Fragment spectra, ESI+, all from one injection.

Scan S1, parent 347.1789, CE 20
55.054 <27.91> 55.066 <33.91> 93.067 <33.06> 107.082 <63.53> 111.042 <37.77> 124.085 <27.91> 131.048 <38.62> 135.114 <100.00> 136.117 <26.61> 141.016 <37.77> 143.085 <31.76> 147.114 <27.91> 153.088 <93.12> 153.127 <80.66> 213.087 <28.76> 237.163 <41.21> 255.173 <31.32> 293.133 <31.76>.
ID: Best ion formula, uncertain: C20H27O5+. A better scan would help confirm this. Some main peaks are unassigned, so the spectrum may be mixed. Retention 483 s.

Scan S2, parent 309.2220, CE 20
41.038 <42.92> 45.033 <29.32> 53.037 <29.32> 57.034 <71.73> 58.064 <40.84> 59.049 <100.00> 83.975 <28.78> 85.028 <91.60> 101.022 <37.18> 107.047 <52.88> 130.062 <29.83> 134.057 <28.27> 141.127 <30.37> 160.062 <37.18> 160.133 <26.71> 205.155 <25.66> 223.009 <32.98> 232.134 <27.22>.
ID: Small ions: 59.049 C3H7O+, 58.064 C3H8N+, 57.034 C3H5O+, 45.033 C2H5O+, 41.038 C3H5+. Formula: undetermined. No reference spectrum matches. Retention 481 s.

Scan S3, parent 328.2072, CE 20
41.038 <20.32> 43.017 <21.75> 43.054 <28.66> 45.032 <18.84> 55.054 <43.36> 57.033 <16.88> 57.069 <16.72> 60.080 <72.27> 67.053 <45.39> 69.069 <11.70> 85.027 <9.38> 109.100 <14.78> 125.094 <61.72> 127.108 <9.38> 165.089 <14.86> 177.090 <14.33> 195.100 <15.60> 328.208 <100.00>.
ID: The ion is C17H30NO5+. A better scan would help confirm this. Retention 483 s.
Fragment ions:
  328.208 = C17H30NO5+ (precursor)
  195.100 = C11H15O3+
  177.090 = C11H13O2+
  165.089 = C10H13O2+
  125.094 = C8H13O+
  109.100 = C8H13+
  85.027 = C4H5O2+
  69.069 = C5H9+
  67.053 = C5H7+
  60.080 = C3H10N+
  57.069 = C4H9+
  57.033 = C3H5O+
  55.054 = C4H7+
  45.032 = C2H5O+
  43.054 = C3H7+
  43.017 = C2H3O+
  41.038 = C3H5+

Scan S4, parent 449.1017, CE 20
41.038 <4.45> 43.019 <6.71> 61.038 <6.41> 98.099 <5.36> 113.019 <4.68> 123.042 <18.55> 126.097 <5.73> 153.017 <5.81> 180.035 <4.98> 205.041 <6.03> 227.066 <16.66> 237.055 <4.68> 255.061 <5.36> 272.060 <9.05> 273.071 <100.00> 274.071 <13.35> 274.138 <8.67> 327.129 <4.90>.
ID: The ion is C21H21O11+. A better scan would help confirm this. Retention 484 s.
Fragment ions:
  273.071 = C15H13O5+
  255.061 = C15H11O4+
  237.055 = C15H9O3+
  153.017 = C7H5O4+
  123.042 = C7H7O2+
  43.019 = C2H3O+
  41.038 = C3H5+

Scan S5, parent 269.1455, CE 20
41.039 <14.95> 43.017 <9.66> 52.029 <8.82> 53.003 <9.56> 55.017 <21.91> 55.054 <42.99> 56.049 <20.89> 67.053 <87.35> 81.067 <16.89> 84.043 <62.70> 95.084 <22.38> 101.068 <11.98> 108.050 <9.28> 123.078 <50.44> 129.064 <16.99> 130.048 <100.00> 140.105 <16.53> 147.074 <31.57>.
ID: Ion C13H21N2O4+, likely [M+H]+ of C13H20N2O4; structure open. Class: Carboxylic acids and derivatives. Retention 481 s.
Fragment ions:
  147.074 = C5H11N2O3+
  140.105 = C8H14NO+
  130.048 = C5H8NO3+
  129.064 = C5H9N2O2+
  123.078 = C8H11O+
  95.084 = C7H11+
  84.043 = C4H6NO+
  67.053 = C5H7+
  56.049 = C3H6N+
  55.054 = C4H7+
  55.017 = C3H3O+
  53.003 = C3HO+
  43.017 = C2H3O+
  41.039 = C3H5+

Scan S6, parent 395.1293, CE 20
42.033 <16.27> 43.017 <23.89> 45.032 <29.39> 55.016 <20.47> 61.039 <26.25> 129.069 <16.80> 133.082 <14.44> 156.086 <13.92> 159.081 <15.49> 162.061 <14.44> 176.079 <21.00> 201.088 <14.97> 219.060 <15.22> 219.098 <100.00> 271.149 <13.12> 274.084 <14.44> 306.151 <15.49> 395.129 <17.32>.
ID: Mass differences fit C6H8O6 to 219.098. Small ions: 55.016 C3H3O+, 45.032 C2H5O+, 43.017 C2H3O+, 42.033 C2H4N+. Formula: undetermined. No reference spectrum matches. Retention 482 s.

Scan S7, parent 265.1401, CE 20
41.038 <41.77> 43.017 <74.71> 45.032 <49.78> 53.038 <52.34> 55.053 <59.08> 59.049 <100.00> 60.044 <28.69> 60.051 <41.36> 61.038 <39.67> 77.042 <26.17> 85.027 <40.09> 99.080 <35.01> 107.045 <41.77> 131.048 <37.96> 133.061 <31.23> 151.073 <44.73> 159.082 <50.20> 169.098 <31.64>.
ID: Ion C15H21O4+, likely [M+H]+ of C15H20O4; structure open. A better scan would help confirm this. Retention 481 s.
Fragment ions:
  151.073 = C9H11O2+
  131.048 = C9H7O+
  99.080 = C6H11O+
  85.027 = C4H5O2+
  59.049 = C3H7O+
  55.053 = C4H7+
  53.038 = C4H5+
  45.032 = C2H5O+
  43.017 = C2H3O+
  41.038 = C3H5+

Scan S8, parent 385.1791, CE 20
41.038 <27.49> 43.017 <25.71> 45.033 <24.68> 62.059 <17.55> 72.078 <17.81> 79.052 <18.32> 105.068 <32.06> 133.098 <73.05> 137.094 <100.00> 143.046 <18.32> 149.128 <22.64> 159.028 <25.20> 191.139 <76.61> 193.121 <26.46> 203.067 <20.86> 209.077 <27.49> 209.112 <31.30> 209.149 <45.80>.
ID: Best ion formula, uncertain: C19H29O8+. A better scan would help confirm this. Some main peaks are unassigned, so the spectrum may be mixed. Retention 483 s.

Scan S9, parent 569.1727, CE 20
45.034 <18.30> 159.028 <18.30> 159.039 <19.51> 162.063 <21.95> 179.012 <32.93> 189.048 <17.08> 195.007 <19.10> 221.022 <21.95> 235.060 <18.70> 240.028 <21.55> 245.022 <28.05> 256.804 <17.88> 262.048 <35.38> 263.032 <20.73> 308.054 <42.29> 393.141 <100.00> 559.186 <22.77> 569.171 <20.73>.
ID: Mass differences fit C6H8O6 to 393.141. Small ions: 45.034 C2H5O+. Formula: undetermined. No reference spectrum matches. Retention 482 s.

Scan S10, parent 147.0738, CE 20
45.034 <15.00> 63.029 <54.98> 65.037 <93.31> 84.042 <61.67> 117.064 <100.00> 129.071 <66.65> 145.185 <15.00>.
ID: The ion is C5H11N2O3+. A better scan would help confirm this. Retention 486 s.

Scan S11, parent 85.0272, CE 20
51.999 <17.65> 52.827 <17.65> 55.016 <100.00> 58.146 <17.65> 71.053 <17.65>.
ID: Best ion formula, uncertain: C4H5O2+. Possibly formed in the source. Retention 479 s.
Fragment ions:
  55.016 = C3H3O+

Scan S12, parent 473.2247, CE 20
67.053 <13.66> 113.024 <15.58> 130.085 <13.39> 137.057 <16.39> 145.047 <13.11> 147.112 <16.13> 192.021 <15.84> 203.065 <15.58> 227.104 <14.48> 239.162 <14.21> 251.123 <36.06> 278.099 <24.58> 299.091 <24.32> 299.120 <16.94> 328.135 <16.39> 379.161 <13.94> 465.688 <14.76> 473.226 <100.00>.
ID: Small ions: 113.024 C5H5O3+. Formula: undetermined. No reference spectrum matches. Retention 480 s.

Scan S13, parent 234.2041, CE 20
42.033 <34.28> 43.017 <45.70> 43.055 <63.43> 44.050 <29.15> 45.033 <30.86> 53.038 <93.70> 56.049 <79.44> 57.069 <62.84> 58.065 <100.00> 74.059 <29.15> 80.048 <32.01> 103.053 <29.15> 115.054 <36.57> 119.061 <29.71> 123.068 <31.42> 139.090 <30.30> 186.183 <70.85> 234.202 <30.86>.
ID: Formula candidates: C12H28NO3+ (score 0.82, explains 84%). Assuming C12H28NO3+: fragment formulas: 186.183 C11H24NO+, 80.048 C5H6N+, 74.059 C3H8NO+, 58.065 C3H8N+, 57.069 C4H9+, 56.049 C3H6N+, 53.038 C4H5+, 45.033 C2H5O+, 44.050 C2H6N+, 43.055 C3H7+, 43.017 C2H3O+, 42.033 C2H4N+. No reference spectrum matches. Retention 487 s.

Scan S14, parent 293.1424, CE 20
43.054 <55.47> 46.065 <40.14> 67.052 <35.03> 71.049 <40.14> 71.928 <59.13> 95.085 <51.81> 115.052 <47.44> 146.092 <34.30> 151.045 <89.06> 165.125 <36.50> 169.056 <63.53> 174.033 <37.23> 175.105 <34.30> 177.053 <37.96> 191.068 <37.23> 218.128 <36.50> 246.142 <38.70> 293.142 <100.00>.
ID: Best ion formula, uncertain: C13H22N2NaO4+. Another ion of the same compound would help confirm this. Retention 486 s.
Fragment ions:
  175.105 = C7H15N2O3+
  169.056 = C5H10N2NaO3+
  146.092 = C8H13NNa+
  95.085 = C7H11+
  71.049 = C4H7O+
  46.065 = C2H8N+
  43.054 = C3H7+

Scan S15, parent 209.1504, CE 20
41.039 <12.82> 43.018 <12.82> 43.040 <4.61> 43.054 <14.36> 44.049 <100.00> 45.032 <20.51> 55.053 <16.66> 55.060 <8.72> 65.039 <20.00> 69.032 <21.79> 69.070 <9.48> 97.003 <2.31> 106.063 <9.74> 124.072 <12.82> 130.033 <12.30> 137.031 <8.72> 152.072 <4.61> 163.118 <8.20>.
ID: Best ion formula, uncertain: C13H21O2+. Possibly formed in the source. Some main peaks are unassigned, so the spectrum may be mixed. Retention 485 s.

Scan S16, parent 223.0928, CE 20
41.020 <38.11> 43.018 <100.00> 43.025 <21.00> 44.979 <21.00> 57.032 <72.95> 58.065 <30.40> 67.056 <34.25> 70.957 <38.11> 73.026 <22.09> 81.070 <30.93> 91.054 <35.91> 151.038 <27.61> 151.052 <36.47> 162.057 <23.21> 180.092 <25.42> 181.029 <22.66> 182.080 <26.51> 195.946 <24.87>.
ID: Best ion formula, uncertain: C12H15O4+. A better scan would help confirm this. Retention 478 s.

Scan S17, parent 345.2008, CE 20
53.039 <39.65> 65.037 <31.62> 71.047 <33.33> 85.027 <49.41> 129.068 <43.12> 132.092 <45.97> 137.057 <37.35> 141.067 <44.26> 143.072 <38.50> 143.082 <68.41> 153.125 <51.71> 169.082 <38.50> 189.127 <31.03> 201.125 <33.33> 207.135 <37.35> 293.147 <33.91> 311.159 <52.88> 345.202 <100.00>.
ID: The ion is C21H29O4+. A better scan would help confirm this. Retention 481 s.
Possible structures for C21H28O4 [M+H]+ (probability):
  Formebolone, CC12C=C(C=O)C(=O)C=C1CCC1C2C(O)CC2(C)C1CCC2(C)O (0.37)
  none of these (0.63)
Fragment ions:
  345.202 = C21H29O4+ (precursor)
  311.159 = C20H23O3+
  207.135 = C13H19O2+
  201.125 = C14H17O+
  189.127 = C13H17O+
  141.067 = C11H9+
  129.068 = C10H9+
  85.027 = C4H5O2+
  71.047 = C4H7O+
  65.037 = C5H5+
  53.039 = C4H5+

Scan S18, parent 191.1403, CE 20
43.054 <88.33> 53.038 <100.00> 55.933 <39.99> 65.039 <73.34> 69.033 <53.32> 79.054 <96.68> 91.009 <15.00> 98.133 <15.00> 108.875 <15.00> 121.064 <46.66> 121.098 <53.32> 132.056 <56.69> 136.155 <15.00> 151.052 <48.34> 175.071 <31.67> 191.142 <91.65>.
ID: Best ion formula, uncertain: C13H19O+. Possibly formed in the source. Retention 482 s.
Fragment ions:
  191.142 = C13H19O+ (precursor)
  121.064 = C8H9O+
  79.054 = C6H7+
  69.033 = C4H5O+
  65.039 = C5H5+
  53.038 = C4H5+
  43.054 = C3H7+

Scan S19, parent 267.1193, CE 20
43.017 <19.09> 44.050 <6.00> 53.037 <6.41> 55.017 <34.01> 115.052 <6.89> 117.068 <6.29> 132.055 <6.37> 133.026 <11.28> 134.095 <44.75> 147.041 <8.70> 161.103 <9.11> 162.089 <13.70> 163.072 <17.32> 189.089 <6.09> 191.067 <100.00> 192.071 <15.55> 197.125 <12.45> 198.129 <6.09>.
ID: Ion C14H19O5+, likely [M+H]+ of C14H18O5; structure open. Some main peaks are unassigned, so the spectrum may be mixed. Retention 488 s.

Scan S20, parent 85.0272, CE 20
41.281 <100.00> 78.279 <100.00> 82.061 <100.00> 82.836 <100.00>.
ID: The ion is C4H5O2+. Possibly formed in the source. Some main peaks are unassigned, so the spectrum may be mixed. Retention 479 s.

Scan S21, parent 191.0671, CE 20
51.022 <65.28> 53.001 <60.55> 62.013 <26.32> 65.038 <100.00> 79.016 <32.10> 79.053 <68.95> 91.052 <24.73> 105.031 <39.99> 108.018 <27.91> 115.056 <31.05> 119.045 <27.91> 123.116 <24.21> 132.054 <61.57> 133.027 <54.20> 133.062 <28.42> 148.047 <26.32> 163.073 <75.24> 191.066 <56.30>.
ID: Mass differences fit CO to 163.073. Formula candidates: C9H10F3O+ (score 0.67, explains 69%); C11H11O3+ (score 0.24, explains 60%). Assuming C9H10F3O+: main product ions: 163.073 C8H10F3+, 133.027 C6H4F3+, 115.056 C6H8FO+, 91.052 C7H7+, 79.016 C5H3O+, 53.001 C3HO+. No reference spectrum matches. Retention 487 s.

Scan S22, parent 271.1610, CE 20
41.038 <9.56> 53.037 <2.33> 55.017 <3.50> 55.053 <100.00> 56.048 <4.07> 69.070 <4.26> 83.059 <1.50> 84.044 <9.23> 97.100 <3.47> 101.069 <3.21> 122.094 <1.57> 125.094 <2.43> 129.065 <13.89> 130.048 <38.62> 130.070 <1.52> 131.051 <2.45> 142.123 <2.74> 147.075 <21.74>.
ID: A weak lead: FA 8:1 amide of glutamine, C13H22N2O4, [M+H]+. Retention 485 s.
Fragment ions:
  147.075 = C5H11N2O3+
  130.048 = C5H8NO3+
  129.065 = C5H9N2O2+
  84.044 = C4H6NO+
  69.070 = C5H9+
  56.048 = C3H6N+
  55.053 = C4H7+
  41.038 = C3H5+

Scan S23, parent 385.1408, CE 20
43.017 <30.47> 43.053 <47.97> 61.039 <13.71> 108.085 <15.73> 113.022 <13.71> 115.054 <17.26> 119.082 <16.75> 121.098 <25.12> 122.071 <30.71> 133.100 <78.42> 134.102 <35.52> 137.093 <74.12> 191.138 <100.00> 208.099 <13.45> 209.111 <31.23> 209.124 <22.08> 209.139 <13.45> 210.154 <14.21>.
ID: Best ion formula, uncertain: C20H26KO5+. Another ion of the same compound would help confirm this. Some main peaks are unassigned, so the spectrum may be mixed. The spectrum may be mixed. Retention 482 s.

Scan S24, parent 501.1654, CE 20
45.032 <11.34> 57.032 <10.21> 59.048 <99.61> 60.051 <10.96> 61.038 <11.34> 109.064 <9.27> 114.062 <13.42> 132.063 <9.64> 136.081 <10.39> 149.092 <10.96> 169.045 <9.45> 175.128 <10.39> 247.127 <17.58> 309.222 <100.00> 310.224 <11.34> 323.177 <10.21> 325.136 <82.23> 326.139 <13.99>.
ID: Ion C24H30NaO10+, likely [M+Na]+ of C24H30O10; structure open. Another ion of the same compound would help confirm this. Retention 480 s.
Fragment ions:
  325.136 = C18H22NaO4+
  247.127 = C13H20NaO3+
  169.045 = C6H10NaO4+
  149.092 = C8H14NaO+
  109.064 = C7H9O+
  59.048 = C3H7O+
  57.032 = C3H5O+
  45.032 = C2H5O+

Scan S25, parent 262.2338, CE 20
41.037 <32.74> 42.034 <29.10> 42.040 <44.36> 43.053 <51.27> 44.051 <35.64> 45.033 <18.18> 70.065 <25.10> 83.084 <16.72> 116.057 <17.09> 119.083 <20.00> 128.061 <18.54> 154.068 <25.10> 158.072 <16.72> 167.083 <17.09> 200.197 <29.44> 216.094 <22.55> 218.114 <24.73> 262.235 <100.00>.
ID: Best ion formula, uncertain: C14H32NO3+. A better scan would help confirm this. Some main peaks are unassigned, so the spectrum may be mixed. Retention 481 s.

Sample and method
Sample origin: Homo sapiens
Instrument: Bruker TIMS tof MS
Preparation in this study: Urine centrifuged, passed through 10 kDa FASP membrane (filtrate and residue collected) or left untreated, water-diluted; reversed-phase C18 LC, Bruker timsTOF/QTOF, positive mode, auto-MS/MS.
Extract: untreated raw urine
Material: urine
This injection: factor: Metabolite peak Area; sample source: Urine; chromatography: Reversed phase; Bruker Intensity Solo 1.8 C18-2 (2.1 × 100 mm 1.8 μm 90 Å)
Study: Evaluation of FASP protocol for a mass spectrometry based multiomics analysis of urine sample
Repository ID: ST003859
